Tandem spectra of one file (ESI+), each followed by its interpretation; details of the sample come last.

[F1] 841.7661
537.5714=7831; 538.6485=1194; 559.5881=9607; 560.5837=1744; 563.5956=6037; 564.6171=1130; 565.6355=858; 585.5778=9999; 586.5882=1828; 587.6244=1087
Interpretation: Ion formula C53H102NaO5+; adduct and structure open. This ion alone may not settle the call. Retention 29.0 min.

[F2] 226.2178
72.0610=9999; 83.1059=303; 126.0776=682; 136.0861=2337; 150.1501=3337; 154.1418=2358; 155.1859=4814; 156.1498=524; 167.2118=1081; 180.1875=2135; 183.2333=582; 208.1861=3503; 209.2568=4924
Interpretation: Best ion formula, uncertain: C14H28NO+. A better scan would help confirm this. Much of the strong signal is not assigned to this ion. Retention 29.3 min.

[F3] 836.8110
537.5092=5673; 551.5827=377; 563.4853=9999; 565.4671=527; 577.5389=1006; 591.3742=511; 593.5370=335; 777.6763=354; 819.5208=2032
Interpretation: Best ion formula, uncertain: C53H106NO5+. A better scan would help confirm this. Much of the strong signal is not assigned to this ion. Retention 29.0 min.

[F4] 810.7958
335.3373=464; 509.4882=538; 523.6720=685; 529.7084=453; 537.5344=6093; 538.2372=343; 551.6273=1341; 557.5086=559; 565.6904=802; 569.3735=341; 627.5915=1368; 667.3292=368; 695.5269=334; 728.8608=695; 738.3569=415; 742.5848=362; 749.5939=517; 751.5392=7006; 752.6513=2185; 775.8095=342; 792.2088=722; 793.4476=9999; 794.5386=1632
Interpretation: Best ion formula, uncertain: C51H104NO5+. A better scan would help confirm this. Much of the strong signal is not assigned to this ion. Retention 29.1 min.

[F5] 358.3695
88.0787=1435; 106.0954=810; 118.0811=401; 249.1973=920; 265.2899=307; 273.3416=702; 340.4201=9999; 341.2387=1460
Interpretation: Best ion formula, uncertain: C22H48NO2+. Much of the strong signal is not assigned to this ion. Retention 29.4 min.

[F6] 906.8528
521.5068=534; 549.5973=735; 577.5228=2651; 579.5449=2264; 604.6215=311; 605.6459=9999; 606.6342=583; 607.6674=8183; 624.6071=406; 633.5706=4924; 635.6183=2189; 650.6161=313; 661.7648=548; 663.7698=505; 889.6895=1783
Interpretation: Best ion formula, uncertain: C57H112NO6+. Retention 29.3 min.

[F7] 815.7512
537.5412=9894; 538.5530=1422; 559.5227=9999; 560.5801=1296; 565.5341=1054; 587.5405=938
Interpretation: Best ion formula, uncertain: C51H100NaO5+. This ion alone may not settle the call. Retention 29.1 min.

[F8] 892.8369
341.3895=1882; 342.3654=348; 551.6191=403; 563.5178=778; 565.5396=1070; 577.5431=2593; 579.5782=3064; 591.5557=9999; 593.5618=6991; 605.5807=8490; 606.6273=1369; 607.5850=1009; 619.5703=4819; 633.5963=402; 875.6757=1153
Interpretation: Ion formula C56H110NO6+; adduct and structure open. A better scan would help confirm this. Retention 29.0 min.

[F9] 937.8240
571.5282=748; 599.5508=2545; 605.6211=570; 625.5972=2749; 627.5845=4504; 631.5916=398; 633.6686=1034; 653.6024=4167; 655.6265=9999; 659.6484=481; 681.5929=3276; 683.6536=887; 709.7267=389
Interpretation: Ion formula C59H110NaO6+; adduct and structure open. A better scan would help confirm this. Retention 29.1 min.

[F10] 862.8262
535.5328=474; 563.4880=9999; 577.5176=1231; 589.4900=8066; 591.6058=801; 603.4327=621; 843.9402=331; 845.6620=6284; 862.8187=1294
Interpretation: Best ion formula, uncertain: C55H108NO5+. A better scan would help confirm this. Much of the strong signal is not assigned to this ion. Retention 29.0 min.

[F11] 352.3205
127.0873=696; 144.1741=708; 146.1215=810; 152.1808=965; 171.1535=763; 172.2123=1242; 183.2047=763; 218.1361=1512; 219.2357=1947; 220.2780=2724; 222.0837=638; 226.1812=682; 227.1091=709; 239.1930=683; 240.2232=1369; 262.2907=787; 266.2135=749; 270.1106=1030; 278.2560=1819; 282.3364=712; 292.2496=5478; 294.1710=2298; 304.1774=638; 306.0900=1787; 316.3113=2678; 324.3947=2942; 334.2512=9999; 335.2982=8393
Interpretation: Best ion formula, uncertain: C20H43NNaO2+. This ion alone may not settle the call. Much of the strong signal is not assigned to this ion. Retention 29.4 min.

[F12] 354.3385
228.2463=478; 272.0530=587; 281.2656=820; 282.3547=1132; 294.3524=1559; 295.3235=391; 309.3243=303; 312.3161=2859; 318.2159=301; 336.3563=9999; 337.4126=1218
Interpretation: Best ion formula, uncertain: C22H44NO2+. Much of the strong signal is not assigned to this ion. Retention 29.3 min.

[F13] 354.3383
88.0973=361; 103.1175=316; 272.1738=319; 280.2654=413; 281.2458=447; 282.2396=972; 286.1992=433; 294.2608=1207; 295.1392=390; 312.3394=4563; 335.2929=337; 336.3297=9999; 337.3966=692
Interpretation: Ion formula C22H44NO2+; adduct and structure open. Retention 29.0 min.

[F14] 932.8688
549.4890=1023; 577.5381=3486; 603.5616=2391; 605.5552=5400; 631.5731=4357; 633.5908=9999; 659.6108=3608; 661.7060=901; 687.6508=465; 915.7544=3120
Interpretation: Ion formula C59H114NO6+; adduct and structure open. Retention 29.1 min.

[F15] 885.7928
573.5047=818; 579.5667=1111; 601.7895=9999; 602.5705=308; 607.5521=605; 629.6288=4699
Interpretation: Ion formula C55H106NaO6+; adduct and structure open. A better scan would help confirm this. Much of the strong signal is not assigned to this ion. Retention 29.2 min.

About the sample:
Species: Homo sapiens
Instrument: LTQ Orbitrap Velos
Study design: Lipidomics of human HEK293T cells to see how SARS-CoV-2 changes host lipids. Cells were either infected with SARS-CoV-2 or mock-infected, or transfected with individual viral proteins or an empty vector control.
Time: 48 h
Strain: HEK293T
Treatment: viral protein NSP9 plasmid
Material: cells
Title: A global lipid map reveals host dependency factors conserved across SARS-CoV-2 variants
